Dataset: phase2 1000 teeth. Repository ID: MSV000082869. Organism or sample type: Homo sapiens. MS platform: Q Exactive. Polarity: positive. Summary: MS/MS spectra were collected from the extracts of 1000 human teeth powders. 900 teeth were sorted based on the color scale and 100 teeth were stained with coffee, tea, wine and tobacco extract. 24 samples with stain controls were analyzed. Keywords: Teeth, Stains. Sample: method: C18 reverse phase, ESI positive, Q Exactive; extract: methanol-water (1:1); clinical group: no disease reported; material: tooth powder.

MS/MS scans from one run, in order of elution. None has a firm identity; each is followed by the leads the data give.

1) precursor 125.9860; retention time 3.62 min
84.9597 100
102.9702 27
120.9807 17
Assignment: Reads as calcium adduct ion (CaC3H4NO2+).

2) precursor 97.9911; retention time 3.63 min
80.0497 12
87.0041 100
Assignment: Reads as magnesium adduct ion (MgC2H4NS+). This scan alone may not settle the call.

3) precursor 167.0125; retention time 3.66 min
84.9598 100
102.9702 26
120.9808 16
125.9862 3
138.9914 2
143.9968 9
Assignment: Reads as inorganic or metal-containing ion.

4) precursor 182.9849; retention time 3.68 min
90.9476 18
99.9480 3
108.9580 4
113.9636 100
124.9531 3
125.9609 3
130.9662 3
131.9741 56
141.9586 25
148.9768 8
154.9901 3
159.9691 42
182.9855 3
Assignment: Reads as inorganic or metal-containing ion.

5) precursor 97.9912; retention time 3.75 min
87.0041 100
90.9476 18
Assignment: Reads as magnesium adduct ion (MgC2H4NS+). This scan alone may not settle the call.

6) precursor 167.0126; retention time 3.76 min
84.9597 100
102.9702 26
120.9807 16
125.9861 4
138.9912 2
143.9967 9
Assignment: Reads as inorganic or metal-containing ion.

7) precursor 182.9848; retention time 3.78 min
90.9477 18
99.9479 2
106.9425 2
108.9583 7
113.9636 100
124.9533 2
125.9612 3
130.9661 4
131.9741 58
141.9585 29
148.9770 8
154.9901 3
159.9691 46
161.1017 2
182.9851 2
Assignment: Reads as iron adduct ion (FeC5H7N2O2+).

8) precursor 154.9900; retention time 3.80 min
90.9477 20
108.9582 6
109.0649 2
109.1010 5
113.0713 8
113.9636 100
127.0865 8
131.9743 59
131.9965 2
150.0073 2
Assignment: Reads as inorganic or metal-containing ion.

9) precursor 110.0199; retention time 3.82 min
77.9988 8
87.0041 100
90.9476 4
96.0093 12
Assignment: Reads as magnesium adduct ion (MgC2H4N3O+).

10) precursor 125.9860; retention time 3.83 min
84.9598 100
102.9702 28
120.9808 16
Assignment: Reads as calcium adduct ion (CaC3H4NO2+).

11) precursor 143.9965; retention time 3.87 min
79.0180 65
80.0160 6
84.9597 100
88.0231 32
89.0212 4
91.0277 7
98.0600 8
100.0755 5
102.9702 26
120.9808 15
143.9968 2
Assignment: Reads as calcium adduct ion (CaC3H6NO3+).

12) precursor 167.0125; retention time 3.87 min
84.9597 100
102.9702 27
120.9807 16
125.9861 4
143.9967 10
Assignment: Reads as inorganic or metal-containing ion.

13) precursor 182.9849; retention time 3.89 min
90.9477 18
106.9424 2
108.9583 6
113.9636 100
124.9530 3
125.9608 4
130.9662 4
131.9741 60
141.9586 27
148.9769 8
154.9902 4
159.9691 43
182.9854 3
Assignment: Reads as iron adduct ion (FeC5H7N2O2+).

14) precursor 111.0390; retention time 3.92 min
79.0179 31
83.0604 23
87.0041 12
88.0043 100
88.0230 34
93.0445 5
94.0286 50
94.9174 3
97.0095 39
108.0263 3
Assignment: Unassigned.

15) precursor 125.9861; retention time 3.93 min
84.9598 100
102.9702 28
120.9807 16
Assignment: Reads as calcium adduct ion (CaC3H4NO2+).
